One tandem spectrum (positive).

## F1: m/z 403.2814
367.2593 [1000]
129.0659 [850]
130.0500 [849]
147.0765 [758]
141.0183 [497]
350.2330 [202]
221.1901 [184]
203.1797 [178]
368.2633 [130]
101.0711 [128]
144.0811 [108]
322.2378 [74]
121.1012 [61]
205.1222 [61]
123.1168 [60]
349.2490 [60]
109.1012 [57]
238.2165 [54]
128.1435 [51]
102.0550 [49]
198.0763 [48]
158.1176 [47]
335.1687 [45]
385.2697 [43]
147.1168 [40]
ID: Neutral losses: 2 H2O to 367.2593. By mass alone: 147.0765 C5H11N2O3+, 144.0811 C10H10N+, 130.0500 C5H8NO3+, 129.0659 C5H9N2O2+, 128.1435 C8H18N+, 123.1168 C9H15+, 121.1012 C9H13+, 109.1012 C8H13+, 101.0711 C4H9N2O+. Eluted at 3.7 min.

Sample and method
Organism: Streptomyces sp.
Instrument: Q Exactive
Preparation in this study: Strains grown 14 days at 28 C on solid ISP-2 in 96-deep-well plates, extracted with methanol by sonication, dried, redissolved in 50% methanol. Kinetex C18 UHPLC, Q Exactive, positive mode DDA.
Material: culture extract
Method: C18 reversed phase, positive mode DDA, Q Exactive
Time: 14 days
Medium: ISP-2 agar
Extract: methanol
Study: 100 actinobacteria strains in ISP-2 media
